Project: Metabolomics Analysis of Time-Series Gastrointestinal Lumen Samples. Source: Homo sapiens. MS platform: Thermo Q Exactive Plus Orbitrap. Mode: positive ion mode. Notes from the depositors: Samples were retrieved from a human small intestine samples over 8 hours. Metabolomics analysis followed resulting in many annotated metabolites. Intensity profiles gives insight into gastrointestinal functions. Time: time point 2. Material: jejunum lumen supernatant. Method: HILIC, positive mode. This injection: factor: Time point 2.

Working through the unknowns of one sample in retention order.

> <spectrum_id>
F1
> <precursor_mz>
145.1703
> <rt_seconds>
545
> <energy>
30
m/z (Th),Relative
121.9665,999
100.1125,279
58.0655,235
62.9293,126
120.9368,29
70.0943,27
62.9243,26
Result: Ion C8H21N2+, likely [M+H]+ of C8H20N2; structure open. Some main peaks are unassigned, so the spectrum may be mixed. The spectrum may be mixed.

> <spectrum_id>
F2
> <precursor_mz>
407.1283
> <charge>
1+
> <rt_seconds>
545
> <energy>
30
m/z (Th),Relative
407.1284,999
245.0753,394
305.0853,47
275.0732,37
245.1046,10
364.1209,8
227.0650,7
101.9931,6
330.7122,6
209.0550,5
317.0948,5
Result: Ion C13H24N2NaO11+, likely [M+Na]+ of C13H24N2O11; structure open. (p = 0.85).
Peak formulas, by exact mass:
- 407.1284 precursor
- 305.0853 C10H18NaO9+
- 275.0732 C6H15N2O10+
- 245.0753 C7H14N2NaO6+

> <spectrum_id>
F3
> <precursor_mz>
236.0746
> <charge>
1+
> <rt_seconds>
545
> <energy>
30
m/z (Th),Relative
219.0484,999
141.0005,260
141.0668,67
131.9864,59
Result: Ion formula probably C12H14NO2S+. (p = 0.88).
Peak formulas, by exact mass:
- 219.0484 C12H11O2S+ loss of NH3
- 141.0005 C6H5O2S+ loss of C6H9N

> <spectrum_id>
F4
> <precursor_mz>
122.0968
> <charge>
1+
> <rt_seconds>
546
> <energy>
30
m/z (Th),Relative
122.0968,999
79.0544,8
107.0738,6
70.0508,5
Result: Ion C8H12N+, likely [M+H]+ of C8H11N; structure open. (p = 0.79).
Peak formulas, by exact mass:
- 122.0968 precursor
- 107.0738 C7H9N+•
- 79.0544 C6H7+ loss of C2H5N
Possible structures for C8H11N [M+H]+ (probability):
- 3,5-Xylidine, Cc1cc(C)cc(N)c1: 0.30
- 2,5-Xylidine, Cc1ccc(C)c(N)c1: 0.11
- 2,4-Dimethylaniline, Cc1ccc(N)c(C)c1: 0.09
- 2,4,6-Trimethylpyridine, Cc1cc(C)nc(C)c1: 0.08
- other: 0.42

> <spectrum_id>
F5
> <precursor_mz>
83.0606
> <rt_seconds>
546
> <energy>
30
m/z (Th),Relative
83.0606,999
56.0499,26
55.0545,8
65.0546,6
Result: Ion C4H7N2+, likely [M+H]+ of C4H6N2; structure open. (p = 0.85).
Peak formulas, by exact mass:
- 83.0606 precursor
- 56.0499 C3H6N+ loss of HCN
Possible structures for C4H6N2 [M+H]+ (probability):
- Fomepizole, Cc1cn[nH]c1: 0.34
- 2-Methylimidazole, Cc1ncc[nH]1: 0.10
- 1-Methylimidazole, Cn1ccnc1: 0.08
- other: 0.48

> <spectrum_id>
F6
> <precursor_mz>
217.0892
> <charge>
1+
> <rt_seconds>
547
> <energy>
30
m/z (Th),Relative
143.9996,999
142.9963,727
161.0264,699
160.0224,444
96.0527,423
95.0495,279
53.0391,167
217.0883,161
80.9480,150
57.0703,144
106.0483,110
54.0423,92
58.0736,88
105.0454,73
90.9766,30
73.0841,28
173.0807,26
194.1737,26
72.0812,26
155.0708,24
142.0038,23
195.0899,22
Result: Neutral losses: C4H8 to 161.0264. Low-mass fragments fit 95.0495 C6H7O+, 57.0703 C4H9+, 53.0391 C4H5+. Formula: undetermined. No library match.

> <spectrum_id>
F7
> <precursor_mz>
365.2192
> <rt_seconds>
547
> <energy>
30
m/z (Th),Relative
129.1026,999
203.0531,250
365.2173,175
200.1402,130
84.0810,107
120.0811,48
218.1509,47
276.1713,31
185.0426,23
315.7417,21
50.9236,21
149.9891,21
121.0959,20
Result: Tentatively Lys-Ala-Phe, CC(NC(=O)C(N)CCCCN)C(=O)NC(Cc1ccccc1)C(=O)O or a related isomer (C18H28N4O4, [M+H]+). (p = 0.60) The spectrum may be mixed.
Peak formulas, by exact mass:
- 365.2173 precursor
- 218.1509 C9H20N3O3+
- 200.1402 C9H18N3O2+
- 129.1026 C6H13N2O+
- 120.0811 C8H10N+
- 84.0810 C5H10N+
Possible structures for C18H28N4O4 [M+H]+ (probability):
- Lys-Ala-Phe, CC(NC(=O)C(N)CCCCN)C(=O)NC(Cc1ccccc1)C(=O)O: 0.60
- other: 0.40

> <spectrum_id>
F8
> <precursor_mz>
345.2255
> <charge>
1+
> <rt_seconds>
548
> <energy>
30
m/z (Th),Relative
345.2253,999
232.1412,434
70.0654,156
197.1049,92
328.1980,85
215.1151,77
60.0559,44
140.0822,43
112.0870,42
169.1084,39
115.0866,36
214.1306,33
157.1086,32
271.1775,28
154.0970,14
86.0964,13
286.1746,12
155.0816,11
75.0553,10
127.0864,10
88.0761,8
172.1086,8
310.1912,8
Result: Tentatively Arg-Gly-Ile, CCC(C)C(NC(=O)CNC(=O)C(N)CCCN=C(N)N)C(=O)O or a related isomer (C14H28N6O4, [M+H]+). (p = 0.50).
Peak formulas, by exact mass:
- 345.2253 precursor
- 328.1980 C14H26N5O4+ loss of NH3
- 271.1775 C12H23N4O3+ loss of C2H6N2O
- 232.1412 C8H18N5O3+
- 215.1151 C8H15N4O3+
- 214.1306 C8H16N5O2+
- 197.1049 C10H15NO3+•
- 169.1084 C7H13N4O+
- 157.1086 C6H13N4O+
- 140.0822 C6H10N3O+
- 115.0866 C5H11N2O+
- 112.0870 C5H10N3+
- 70.0654 C4H8N+
Possible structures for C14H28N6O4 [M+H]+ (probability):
- Arg-Gly-Ile, CCC(C)C(NC(=O)CNC(=O)C(N)CCCN=C(N)N)C(=O)O: 0.07
- Arg-Gly-Leu, CC(C)CC(NC(=O)CNC(=O)C(N)CCCN=C(N)N)C(=O)O: 0.03
- other: 0.90

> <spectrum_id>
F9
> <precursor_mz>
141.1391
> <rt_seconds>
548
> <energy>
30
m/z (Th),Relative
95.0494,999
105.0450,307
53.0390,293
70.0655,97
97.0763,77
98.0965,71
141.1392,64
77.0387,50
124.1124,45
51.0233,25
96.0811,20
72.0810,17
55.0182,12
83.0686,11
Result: Ion C8H17N2+, likely [M+H]+ of C8H16N2; structure open. Some main peaks are unassigned, so the spectrum may be mixed. The spectrum may be mixed.

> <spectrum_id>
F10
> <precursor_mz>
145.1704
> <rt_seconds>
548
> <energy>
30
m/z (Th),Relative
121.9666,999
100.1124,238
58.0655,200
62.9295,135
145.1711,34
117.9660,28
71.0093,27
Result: Ion formula probably C8H21N2+. Some main peaks are unassigned, so the spectrum may be mixed. The spectrum may be mixed.

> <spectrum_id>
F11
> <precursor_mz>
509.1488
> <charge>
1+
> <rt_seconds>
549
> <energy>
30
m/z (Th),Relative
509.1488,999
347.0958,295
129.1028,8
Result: Ion formula probably C18H30NaO15+. (p = 0.81).
Peak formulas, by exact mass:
- 509.1488 precursor
- 347.0958 C12H20NaO10+

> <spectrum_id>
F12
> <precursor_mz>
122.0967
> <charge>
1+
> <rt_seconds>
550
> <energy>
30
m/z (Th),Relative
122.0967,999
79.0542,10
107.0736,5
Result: Ion C8H12N+, likely [M+H]+ of C8H11N; structure open. A better scan would help confirm this. (p = 0.87).
Peak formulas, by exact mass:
- 122.0967 precursor
- 107.0736 C7H9N+•
- 79.0542 C6H7+ loss of C2H5N
Possible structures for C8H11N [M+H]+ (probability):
- 2,4,6-Trimethylpyridine, Cc1cc(C)nc(C)c1: 0.37
- 2,6-Xylidine, Cc1cccc(C)c1N: 0.04
- C=C1CCN2C=CCC12 (in silico): 0.03
- other: 0.56

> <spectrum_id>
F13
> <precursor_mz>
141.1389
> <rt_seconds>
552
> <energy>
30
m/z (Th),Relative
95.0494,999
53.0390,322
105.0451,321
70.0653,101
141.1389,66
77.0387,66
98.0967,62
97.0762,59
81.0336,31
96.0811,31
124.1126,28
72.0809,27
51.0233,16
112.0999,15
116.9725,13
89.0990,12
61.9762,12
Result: Ion C8H17N2+, likely [M+H]+ of C8H16N2; structure open. Some main peaks are unassigned, so the spectrum may be mixed. The spectrum may be mixed.

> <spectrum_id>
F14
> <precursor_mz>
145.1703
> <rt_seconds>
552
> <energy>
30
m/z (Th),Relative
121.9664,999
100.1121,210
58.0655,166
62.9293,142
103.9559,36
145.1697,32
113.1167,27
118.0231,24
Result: Ion formula probably C8H21N2+. Some main peaks are unassigned, so the spectrum may be mixed. The spectrum may be mixed.

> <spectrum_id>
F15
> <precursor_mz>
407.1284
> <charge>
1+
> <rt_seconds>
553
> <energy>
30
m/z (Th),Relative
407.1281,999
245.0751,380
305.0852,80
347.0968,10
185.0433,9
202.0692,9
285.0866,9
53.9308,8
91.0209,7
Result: Ion C13H24N2NaO11+, likely [M+Na]+ of C13H24N2O11; structure open. (p = 0.85).
Peak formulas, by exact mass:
- 407.1281 precursor
- 305.0852 C10H18NaO9+
- 245.0751 C7H14N2NaO6+

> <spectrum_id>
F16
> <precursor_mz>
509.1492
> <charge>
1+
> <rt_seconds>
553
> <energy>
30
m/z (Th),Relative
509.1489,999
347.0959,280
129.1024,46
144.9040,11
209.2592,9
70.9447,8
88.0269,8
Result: Neutral losses: C6H10O5 to 347.0959. Low-mass fragments fit 129.1024 C6H13N2O+. Formula: undetermined. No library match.

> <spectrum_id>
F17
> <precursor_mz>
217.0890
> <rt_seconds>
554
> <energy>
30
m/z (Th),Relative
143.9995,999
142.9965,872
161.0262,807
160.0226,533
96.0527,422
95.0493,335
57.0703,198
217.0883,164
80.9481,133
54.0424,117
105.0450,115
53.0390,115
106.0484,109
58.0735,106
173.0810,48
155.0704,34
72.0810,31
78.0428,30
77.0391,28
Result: Likely magnesium adduct ion: MgC4H16N3O4Na+. (p = 0.55)

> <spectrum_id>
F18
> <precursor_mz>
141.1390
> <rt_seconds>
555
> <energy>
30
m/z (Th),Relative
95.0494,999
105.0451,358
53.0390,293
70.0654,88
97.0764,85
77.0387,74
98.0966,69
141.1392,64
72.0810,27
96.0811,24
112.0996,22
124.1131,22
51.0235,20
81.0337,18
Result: Ion C8H17N2+, likely [M+H]+ of C8H16N2; structure open. Some main peaks are unassigned, so the spectrum may be mixed. The spectrum may be mixed.

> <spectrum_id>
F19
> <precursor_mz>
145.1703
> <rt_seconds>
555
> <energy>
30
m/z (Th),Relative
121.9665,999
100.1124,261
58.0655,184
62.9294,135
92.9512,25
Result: Ion formula probably C8H21N2+. Some main peaks are unassigned, so the spectrum may be mixed. The spectrum may be mixed.
